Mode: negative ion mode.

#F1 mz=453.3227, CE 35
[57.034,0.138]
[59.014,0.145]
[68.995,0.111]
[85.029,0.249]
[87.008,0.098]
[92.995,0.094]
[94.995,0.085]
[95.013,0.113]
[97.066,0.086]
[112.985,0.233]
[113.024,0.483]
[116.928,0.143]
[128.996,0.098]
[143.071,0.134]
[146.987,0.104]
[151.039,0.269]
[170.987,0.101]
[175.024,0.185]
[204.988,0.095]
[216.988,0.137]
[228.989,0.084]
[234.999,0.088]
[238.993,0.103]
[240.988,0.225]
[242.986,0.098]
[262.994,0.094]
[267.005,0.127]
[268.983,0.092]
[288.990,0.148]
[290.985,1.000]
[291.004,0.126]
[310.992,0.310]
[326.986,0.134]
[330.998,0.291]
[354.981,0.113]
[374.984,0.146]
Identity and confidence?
Composition C26H45O6-; not identified further. A better scan would help confirm this. Much of the strong signal is not assigned to this ion. Eluted at 596 s.

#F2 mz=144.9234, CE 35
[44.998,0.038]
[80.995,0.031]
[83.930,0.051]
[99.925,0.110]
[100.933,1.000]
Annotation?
Likely inorganic or metal-containing ion. Estimated probability 0.80. Eluted at 596 s.

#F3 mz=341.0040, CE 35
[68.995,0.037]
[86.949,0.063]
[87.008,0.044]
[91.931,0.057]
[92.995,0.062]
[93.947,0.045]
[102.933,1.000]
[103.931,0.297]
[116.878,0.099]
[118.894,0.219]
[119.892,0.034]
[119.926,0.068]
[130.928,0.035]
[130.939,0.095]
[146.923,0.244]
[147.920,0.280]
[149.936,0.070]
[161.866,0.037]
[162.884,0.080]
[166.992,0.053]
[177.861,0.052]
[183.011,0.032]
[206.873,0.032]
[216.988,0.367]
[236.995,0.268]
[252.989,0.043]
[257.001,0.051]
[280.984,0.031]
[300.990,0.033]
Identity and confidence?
Probably not a sample metabolite as such: nickel adduct ion, NiC10H11N4O6-. Estimated probability 0.56. Eluted at 596 s.

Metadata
Organism: Homo sapiens
MS platform: Thermo Orbitrap Fusion Lumos Tribrid
Method: reversed-phase negative
Material: bone marrow serum
Clinical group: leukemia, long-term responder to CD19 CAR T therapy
Time: day 28 after CAR T infusion
Treatment: CD19 CAR T cell therapy
Sample metadata: outcome: Long-term responders
Project: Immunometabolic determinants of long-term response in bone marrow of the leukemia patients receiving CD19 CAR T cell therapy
